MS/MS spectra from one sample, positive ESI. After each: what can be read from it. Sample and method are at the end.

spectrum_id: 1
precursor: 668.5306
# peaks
m=86.0673 i=9
m=86.0960 i=52 = C5H12N+
m=87.0437 i=13 = C4H7O2+
m=89.0594 i=100
m=118.0453 i=9
m=133.0855 i=60
m=155.0984 i=9
m=177.1115 i=15
m=178.0650 i=9 = C13H8N+
m=231.1696 i=29 = C11H23N2O3+
m=299.3575 i=11
m=393.3505 i=17
m=397.2451 i=9
m=421.3429 i=16 = C25H45N2O3+
m=451.4889 i=10
m=538.4202 i=20 = C30H56N3O5+
m=541.4583 i=10
m=651.5068 i=14
Result: Likely formula C36H66N4O6 ([M+NH4]+, ion C36H70N5O6+). A better scan would help confirm this. Confidence 0.90. The spectrum may be mixed. Elutes at 3.4 min. Energy setting: 35.

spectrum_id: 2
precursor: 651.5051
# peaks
m=86.0961 i=61 = C5H12N+
m=87.0438 i=20 = C4H7O2+
m=89.0594 i=100
m=131.1455 i=13
m=133.0856 i=76
m=177.1115 i=24
m=221.1388 i=18
m=231.1705 i=28 = C11H23N2O3+
m=393.3481 i=34
m=420.0356 i=16
m=421.3439 i=23
m=496.3473 i=16 = C27H48N2O6+•
m=606.5532 i=19
m=634.3535 i=19
Result: Ion formula probably C36H67N4O6+. Another ion of the same compound would help confirm this. Confidence 0.75. The spectrum may be mixed. Elutes at 3.4 min. Energy setting: 35.

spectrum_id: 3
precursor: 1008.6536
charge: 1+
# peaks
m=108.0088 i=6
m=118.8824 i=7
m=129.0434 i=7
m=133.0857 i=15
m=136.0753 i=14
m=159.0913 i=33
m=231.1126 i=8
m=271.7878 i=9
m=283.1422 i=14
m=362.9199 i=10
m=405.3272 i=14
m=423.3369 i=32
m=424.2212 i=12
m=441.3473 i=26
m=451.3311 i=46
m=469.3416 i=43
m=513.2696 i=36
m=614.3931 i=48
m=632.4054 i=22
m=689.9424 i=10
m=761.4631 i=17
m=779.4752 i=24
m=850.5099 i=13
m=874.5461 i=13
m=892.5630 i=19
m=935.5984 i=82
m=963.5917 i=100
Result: Small ions: 159.0913 C10H11N2+, 136.0753 C8H10NO+. Commonly read as 159.0913 (tryptophan immonium), though other structures fit. No formula scored well. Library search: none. Elutes at 3.4 min. Energy setting: 35.

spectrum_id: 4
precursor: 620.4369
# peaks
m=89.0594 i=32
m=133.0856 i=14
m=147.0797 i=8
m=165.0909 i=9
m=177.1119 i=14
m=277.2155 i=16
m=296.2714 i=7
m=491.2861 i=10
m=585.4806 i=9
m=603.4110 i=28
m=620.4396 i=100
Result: Mass differences fit NH3 to 603.4110. Small ions: 165.0909 C10H13O2+, 89.0594 C4H9O2+. Commonly read as 89.0594 (polyethylene glycol unit), though other structures fit. No formula scored well. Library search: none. Elutes at 3.4 min. Energy setting: 35.

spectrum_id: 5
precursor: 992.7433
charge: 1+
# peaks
m=117.0907 i=22 = C6H13O2+
m=129.0303 i=12
m=131.0696 i=13 = C6H11O3+
m=133.0855 i=100
m=177.1119 i=55 = C8H17O4+
m=216.7558 i=13
m=266.7551 i=14
m=341.3431 i=21
m=444.6795 i=16
m=530.5609 i=15
m=566.6140 i=15
m=976.7220 i=45
Result: Tentatively CCCCCCCCCCCCCCCCCCOCCOCCOCCOCCOCCOCCOCCOCCOCCOCCOCCOCCOCCOCCOCCOCCO or a related isomer (C50H102O17, [M+NH4]+). Likely class: Organooxygen compounds. Confidence 0.52. Elutes at 3.4 min. Energy setting: 35.
Candidates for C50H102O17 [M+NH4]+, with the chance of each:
  CCCCCCCCCCCCCCCCCCOCCOCCOCCOCCOCCOCCOCCOCCOCCOCCOCCOCCOCCOCCOCCOCCO: 31%
  CC(C)CCCCCCCCCCCCCCCOCCOCCOCCOCCOCCOCCOCCOCCOCCOCCOCCOCCOCCOCCOCCOCCO: 5%
  CCCCCCCCCCCCCCCCCCCOCC(CO)OCCOCCOCCOCCOCCOCCOCCOCCOCCOCCOCCOCCOCCOCCO (in silico): 3%
  none of these: 61%

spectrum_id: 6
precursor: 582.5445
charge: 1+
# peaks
m=81.0697 i=5 = C6H9+
m=81.8705 i=2
m=83.0852 i=6 = C6H11+
m=89.0593 i=8
m=93.0696 i=3 = C7H9+
m=95.0851 i=5 = C7H11+
m=97.1008 i=4 = C7H13+
m=107.0847 i=3 = C8H11+
m=109.1010 i=4 = C8H13+
m=119.8707 i=2
m=121.1008 i=3 = C9H13+
m=125.0961 i=3 = C8H13O+
m=133.0852 i=4
m=135.1164 i=4 = C10H15+
m=149.1322 i=4 = C11H17+
m=247.2414 i=4 = C18H31+
m=265.2513 i=6 = C18H33O+
m=283.2626 i=5 = C18H35O2+
m=300.2891 i=12 = C18H38NO2+
m=582.5448 i=100 = C36H72NO4+ (precursor)
Result: Ion formula probably C36H72NO4+. Confidence 0.78. Elutes at 3.4 min. Energy setting: 35.

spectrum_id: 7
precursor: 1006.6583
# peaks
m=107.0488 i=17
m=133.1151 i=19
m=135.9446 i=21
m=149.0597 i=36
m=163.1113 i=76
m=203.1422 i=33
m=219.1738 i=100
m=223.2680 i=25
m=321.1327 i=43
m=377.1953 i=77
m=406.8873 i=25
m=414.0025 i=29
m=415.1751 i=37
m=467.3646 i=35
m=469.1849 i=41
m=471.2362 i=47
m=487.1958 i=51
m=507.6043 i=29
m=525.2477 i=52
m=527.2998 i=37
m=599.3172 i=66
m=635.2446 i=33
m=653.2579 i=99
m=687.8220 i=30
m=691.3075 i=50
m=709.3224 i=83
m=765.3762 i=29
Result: Small ions: 163.1113 C11H15O+, 107.0488 C7H7O+. No formula scored well. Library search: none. Elutes at 3.4 min. Energy setting: 35.

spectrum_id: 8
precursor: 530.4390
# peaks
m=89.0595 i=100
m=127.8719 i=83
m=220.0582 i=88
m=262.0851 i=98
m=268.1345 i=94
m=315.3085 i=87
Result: Ion formula probably C30H60NO6+. A better scan would help confirm this. Elutes at 3.4 min. Energy setting: 35.

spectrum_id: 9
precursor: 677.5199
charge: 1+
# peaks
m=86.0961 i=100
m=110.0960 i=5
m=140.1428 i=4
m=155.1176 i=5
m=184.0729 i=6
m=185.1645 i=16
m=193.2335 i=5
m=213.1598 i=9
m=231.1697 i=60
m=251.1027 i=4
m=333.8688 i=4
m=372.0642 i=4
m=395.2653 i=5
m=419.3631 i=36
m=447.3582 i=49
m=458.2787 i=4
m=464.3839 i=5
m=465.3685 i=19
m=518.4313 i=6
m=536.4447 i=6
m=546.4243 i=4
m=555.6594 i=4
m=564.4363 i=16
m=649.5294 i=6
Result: Small ions: 155.1176 C8H15N2O+, 110.0960 C7H12N+, 86.0961 C5H12N+. Formula candidates: C38H69N4O6+ 0.11. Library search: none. Elutes at 3.4 min. Energy setting: 35.

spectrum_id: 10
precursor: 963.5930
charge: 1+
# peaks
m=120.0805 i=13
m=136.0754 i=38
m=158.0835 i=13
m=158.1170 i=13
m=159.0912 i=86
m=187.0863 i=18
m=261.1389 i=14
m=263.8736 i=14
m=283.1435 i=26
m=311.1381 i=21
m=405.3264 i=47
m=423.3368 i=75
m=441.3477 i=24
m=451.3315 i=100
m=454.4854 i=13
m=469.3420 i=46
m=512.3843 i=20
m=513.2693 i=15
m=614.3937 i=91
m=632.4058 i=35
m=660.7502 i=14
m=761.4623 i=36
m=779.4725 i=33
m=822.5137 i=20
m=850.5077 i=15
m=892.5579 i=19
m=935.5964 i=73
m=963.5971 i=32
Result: Mass differences fit CO to 935.5964. Small ions: 159.0912 C10H11N2+, 158.1170 C8H16NO2+, 136.0754 C8H10NO+, 120.0805 C8H10N+. Commonly read as 159.0912 (tryptophan immonium), 136.0754 (tyrosine immonium), though other structures fit. No formula scored well. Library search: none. Elutes at 3.4 min. Energy setting: 35.

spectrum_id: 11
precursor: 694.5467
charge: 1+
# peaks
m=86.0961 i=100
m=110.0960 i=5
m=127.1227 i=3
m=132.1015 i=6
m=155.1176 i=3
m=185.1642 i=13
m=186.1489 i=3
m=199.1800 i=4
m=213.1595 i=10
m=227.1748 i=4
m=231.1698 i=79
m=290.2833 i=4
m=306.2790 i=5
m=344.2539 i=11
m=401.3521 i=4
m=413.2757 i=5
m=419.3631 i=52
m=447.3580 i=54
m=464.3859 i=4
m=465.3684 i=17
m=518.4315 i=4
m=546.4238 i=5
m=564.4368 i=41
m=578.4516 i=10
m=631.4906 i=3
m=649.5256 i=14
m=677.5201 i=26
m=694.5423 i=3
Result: Mass differences fit NH3 to 677.5201, CH3NO to 649.5256. Small ions: 132.1015 C6H14NO2+, 86.0961 C5H12N+. Commonly read as 86.0961 (leucine or isoleucine immonium), though other structures fit. No formula scored well. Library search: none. Elutes at 3.4 min. Energy setting: 35.

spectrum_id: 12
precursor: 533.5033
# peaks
m=73.0282 i=2 = C3H5O2+
m=74.9008 i=1
m=85.9955 i=1
m=87.0437 i=1 = C4H7O2+
m=89.0593 i=6
m=108.1077 i=1
m=130.9201 i=1
m=133.0855 i=5
m=159.1644 i=1
m=165.0906 i=1 = C10H13O2+
m=177.1115 i=3
m=199.1247 i=1
m=232.0931 i=1
m=338.1883 i=1
m=515.4932 i=9 = C34H63N2O+ loss of H2O
m=516.3592 i=1
m=533.5032 i=100 = C34H65N2O2+ (precursor)
Result: Ion formula probably C34H65N2O2+. A better scan would help confirm this. Confidence 0.75. The spectrum may be mixed. Elutes at 3.5 min. Energy setting: 35.

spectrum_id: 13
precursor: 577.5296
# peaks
m=73.0282 i=6 = C3H5O2+
m=87.0439 i=7 = C4H7O2+
m=89.0594 i=26
m=110.1405 i=4
m=133.0856 i=13
m=166.1493 i=3
m=177.1119 i=10
m=215.8593 i=4
m=221.1378 i=6
m=241.1552 i=4
m=333.3255 i=4 = C22H41N2+
m=431.4332 i=9 = C29H55N2+
m=452.7771 i=4
m=541.5079 i=7 = C36H65N2O+ loss of 2 H2O
m=545.5066 i=9
m=559.5189 i=52 = C36H67N2O2+ loss of H2O
m=577.5287 i=100 = C36H69N2O3+ (precursor)
Result: Ion formula probably C36H69N2O3+. Another ion of the same compound would help confirm this. Confidence 0.76. The spectrum may be mixed. Elutes at 3.5 min. Energy setting: 35.

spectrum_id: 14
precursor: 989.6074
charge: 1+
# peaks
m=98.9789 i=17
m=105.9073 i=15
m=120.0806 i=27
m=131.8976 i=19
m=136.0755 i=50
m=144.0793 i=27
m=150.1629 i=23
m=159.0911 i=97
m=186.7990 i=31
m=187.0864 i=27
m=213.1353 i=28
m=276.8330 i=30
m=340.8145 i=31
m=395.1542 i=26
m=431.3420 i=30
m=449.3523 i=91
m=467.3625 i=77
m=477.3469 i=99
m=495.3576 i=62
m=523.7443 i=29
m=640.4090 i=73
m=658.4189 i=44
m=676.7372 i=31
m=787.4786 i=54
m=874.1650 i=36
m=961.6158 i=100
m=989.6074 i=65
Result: Small ions: 159.0911 C10H11N2+, 136.0755 C8H10NO+, 120.0806 C8H10N+. Commonly read as 159.0911 (tryptophan immonium), 136.0755 (tyrosine immonium), 120.0806 (phenylalanine immonium), though other structures fit. No formula scored well. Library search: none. Elutes at 3.5 min. Energy setting: 35.

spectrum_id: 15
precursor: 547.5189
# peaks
m=88.0717 i=1
m=91.9555 i=1
m=95.9433 i=1
m=100.8522 i=1
m=326.1367 i=1
m=498.5510 i=1
m=529.5085 i=9 = C35H65N2O+ loss of H2O
m=547.5189 i=100 = C35H67N2O2+ (precursor)
Result: Ion formula probably C35H67N2O2+. A better scan would help confirm this. Confidence 0.74. Elutes at 3.5 min. Energy setting: 35.

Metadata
Sample origin: Homo sapiens
Acquired on: Obitrap ID-X Tribrid
Material: tibial bone
Time: 219 days post-mortem
Clinical group: deceased body donor
Decomposition stage: Skeletonised
Method: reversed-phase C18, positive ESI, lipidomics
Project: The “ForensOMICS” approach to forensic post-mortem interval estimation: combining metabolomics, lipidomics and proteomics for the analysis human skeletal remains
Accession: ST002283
